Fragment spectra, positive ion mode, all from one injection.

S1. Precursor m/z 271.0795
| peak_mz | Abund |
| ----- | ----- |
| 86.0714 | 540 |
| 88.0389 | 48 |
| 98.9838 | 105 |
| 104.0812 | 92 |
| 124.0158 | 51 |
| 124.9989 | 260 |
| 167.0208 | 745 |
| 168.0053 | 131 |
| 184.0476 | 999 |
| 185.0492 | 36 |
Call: [M+H]+ of C6H15N4O6P, probably Lombricine, NC(N)=NCCOP(=O)(O)OCC(N)C(=O)O. (p = 0.73). RT = 13 s.
Ranked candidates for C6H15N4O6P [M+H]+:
  0.73 Lombricine, NC(N)=NCCOP(=O)(O)OCC(N)C(=O)O
  0.27 other
Peak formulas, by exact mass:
  184.0476: C3H11N3O4P+
  168.0053: C3H7NO5P+
  167.0208: C3H8N2O4P+
  124.0158: C2H7NO3P+
  104.0812: C3H10N3O+
  88.0389: C3H6NO2+
  86.0714: C3H8N3+

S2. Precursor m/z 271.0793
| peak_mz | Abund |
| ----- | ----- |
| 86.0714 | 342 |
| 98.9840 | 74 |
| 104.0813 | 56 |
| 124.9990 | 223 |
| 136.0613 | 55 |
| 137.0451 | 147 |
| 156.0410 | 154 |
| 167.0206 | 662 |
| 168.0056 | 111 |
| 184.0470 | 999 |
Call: [M+H]+ of C6H15N4O6P, probably Lombricine, NC(N)=NCCOP(=O)(O)OCC(N)C(=O)O. (p = 0.73). RT = 15 s.
Ranked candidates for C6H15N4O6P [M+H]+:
  0.73 Lombricine, NC(N)=NCCOP(=O)(O)OCC(N)C(=O)O
  0.27 other
Peak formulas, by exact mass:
  184.0470: C3H11N3O4P+
  168.0056: C3H7NO5P+
  167.0206: C3H8N2O4P+
  156.0410: C3H11NO4P+
  104.0813: C3H10N3O+
  86.0714: C3H8N3+

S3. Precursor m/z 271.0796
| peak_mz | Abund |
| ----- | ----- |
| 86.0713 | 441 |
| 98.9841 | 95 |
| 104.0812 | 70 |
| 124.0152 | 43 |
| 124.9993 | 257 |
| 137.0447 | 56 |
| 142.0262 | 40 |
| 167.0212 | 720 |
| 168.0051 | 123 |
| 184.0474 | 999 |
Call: [M+H]+ of C6H15N4O6P, probably Lombricine, NC(N)=NCCOP(=O)(O)OCC(N)C(=O)O. Class: Carboxylic acids and derivatives. (p = 0.73). RT = 18 s.
Ranked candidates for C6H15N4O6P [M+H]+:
  0.73 Lombricine, NC(N)=NCCOP(=O)(O)OCC(N)C(=O)O
  0.27 other
Peak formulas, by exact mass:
  184.0474: C3H11N3O4P+
  168.0051: C3H7NO5P+
  167.0212: C3H8N2O4P+
  124.0152: C2H7NO3P+
  104.0812: C3H10N3O+
  86.0713: C3H8N3+

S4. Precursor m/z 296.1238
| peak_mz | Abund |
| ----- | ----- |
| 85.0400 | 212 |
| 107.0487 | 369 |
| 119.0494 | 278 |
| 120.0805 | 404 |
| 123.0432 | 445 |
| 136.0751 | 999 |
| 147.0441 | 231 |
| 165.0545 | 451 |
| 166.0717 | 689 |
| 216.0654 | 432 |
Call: [M+H]+ of C13H17N3O5; a weak lead is Asparaginyl-Tyrosine, NC(=O)CC(N)C(=O)NC(Cc1ccc(O)cc1)C(=O)O or something close to it. Class: Carboxylic acids and derivatives. (p = 0.54). RT = 26 s.
Ranked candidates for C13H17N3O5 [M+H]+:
  0.54 Asparaginyl-Tyrosine, NC(=O)CC(N)C(=O)NC(Cc1ccc(O)cc1)C(=O)O
  0.46 other
Peak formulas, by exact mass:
  216.0654: C12H10NO3+
  165.0545: C9H9O3+
  147.0441: C9H7O2+
  136.0751: C8H10NO+
  123.0432: C7H7O2+
  120.0805: C8H10N+
  119.0494: C8H7O+
  107.0487: C7H7O+
  85.0400: C3H5N2O+

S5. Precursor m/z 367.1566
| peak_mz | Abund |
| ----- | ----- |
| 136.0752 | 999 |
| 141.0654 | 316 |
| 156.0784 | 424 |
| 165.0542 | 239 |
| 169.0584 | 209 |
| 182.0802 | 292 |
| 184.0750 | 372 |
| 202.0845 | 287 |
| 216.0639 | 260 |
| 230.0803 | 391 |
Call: No confident formula. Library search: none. RT = 30 s

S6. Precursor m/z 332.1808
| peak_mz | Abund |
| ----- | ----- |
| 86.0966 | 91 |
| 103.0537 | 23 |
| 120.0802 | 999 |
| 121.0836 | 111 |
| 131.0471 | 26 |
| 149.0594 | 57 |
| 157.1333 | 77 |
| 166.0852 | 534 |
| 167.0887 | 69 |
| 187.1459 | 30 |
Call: By mass alone: 157.1333 C8H17N2O+, 120.0802 C8H10N+, 86.0966 C5H12N+. No confident formula. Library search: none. RT = 30 s

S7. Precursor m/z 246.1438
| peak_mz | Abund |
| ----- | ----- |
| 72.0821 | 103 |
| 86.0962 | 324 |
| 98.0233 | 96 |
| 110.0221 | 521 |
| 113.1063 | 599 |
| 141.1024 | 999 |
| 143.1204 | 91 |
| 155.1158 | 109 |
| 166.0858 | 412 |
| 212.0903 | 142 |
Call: [M+H]+ of C10H19N3O4; a weak lead is Asn-Leu, CC(C)CC(NC(=O)C(N)CC(N)=O)C(=O)O or something close to it. (p = 0.64). RT = 34 s.
Ranked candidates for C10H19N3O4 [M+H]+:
  0.64 Asn-Leu, CC(C)CC(NC(=O)C(N)CC(N)=O)C(=O)O
  0.04 Asparaginyl-Isoleucine, CCC(C)C(NC(=O)C(N)CC(N)=O)C(=O)O
  0.32 other
Peak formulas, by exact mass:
  166.0858: C9H12NO2+
  155.1158: C8H15N2O+
  141.1024: C7H13N2O+
  113.1063: C6H13N2+
  110.0221: C5H4NO2+
  98.0233: C4H4NO2+
  86.0962: C5H12N+

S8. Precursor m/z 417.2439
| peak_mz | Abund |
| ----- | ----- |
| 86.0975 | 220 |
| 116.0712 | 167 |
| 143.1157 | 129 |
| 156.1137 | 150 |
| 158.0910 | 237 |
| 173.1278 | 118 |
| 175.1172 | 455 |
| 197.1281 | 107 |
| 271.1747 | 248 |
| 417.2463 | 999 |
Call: Ion C17H33N6O6+, likely [M+H]+ of C17H32N6O6; structure open. (p = 0.89). RT = 54 s.
Peak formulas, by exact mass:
  417.2463: precursor
  271.1747: C12H23N4O3+
  197.1281: C10H17N2O2+
  175.1172: C6H15N4O2+
  173.1278: C8H17N2O2+
  158.0910: C6H12N3O2+
  143.1157: C7H15N2O+

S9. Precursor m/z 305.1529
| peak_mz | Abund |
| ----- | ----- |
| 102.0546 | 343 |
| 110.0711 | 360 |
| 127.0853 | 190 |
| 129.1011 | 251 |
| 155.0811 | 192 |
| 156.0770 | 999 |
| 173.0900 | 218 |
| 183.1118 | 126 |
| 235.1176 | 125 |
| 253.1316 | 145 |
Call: By mass alone: 102.0546 C4H8NO2+. No confident formula. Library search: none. RT = 60 s

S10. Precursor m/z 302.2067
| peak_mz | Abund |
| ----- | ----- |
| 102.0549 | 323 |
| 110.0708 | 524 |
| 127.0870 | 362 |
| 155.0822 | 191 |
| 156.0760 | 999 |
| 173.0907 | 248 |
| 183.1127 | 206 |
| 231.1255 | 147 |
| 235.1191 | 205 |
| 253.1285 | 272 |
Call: Ion formula probably C14H28N3O4+. A better scan would help confirm this. (p = 0.79). RT = 66 s.
Ranked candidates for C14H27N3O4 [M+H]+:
  0.10 Leu-Val-Ala, CC(C)CC(N)C(=O)NC(C(=O)NC(C)C(=O)O)C(C)C
  0.05 CC(C)CC(N)C(=O)NCC(=O)NC(CC(C)C)C(=O)O
  0.04 Ile-Gly-Ile, CCC(C)C(N)C(=O)NCC(=O)NC(C(=O)O)C(C)CC
  0.04 Leu-Gly-Ile, CCC(C)C(NC(=O)CNC(=O)C(N)CC(C)C)C(=O)O
  0.77 other
Peak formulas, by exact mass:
  183.1127: C9H15N2O2+
  173.0907: C7H13N2O3+
  156.0760: C6H10N3O2+
  110.0708: C5H8N3+
  102.0549: C4H8NO2+

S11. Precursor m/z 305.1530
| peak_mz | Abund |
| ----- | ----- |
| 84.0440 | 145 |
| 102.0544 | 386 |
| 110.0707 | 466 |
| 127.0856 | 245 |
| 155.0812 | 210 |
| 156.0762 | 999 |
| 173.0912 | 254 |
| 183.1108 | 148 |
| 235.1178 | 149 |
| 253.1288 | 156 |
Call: By mass alone: 102.0544 C4H8NO2+, 84.0440 C4H6NO+. No confident formula. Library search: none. RT = 67 s

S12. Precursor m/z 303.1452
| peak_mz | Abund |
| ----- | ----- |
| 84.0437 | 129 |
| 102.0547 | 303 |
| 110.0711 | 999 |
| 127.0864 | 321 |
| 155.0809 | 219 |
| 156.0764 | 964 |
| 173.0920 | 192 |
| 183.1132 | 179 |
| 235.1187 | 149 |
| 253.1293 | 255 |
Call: By mass alone: 102.0547 C4H8NO2+, 84.0437 C4H6NO+. Ranked ion formulas (unconfirmed): C13H24N2O4P+ (85% of fragment height). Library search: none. RT = 72 s

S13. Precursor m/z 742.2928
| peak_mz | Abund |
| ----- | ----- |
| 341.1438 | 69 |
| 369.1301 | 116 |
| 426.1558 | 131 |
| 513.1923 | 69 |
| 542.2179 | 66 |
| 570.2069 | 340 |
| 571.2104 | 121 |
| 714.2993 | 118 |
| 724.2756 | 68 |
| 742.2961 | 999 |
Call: Neutral losses: H2O to 724.2756, CO to 714.2993. No confident formula. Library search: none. RT = 80 s

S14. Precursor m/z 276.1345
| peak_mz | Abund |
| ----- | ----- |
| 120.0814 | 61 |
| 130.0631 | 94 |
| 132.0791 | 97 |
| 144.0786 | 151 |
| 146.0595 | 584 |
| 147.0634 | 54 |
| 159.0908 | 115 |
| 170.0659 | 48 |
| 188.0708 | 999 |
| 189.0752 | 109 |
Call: Ion formula C14H18N3O3+; adduct and structure open. RT = 106 s

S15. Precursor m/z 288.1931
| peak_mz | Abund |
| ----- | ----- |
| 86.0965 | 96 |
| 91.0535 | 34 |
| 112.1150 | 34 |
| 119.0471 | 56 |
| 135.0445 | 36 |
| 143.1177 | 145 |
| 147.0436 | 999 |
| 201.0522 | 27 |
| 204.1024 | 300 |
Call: By mass alone: 143.1177 C7H15N2O+, 86.0965 C5H12N+. No confident formula. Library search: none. RT = 140 s

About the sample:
Source given for the study: food metagenome
Acquired on: maXis
Material: food
Extract: ethanol-water
Method: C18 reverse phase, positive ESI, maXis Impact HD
Title: GFOP - Food - Plate1-26;28
Keywords: Food, Global FoodOmics, GFOP, Beverage
Accession: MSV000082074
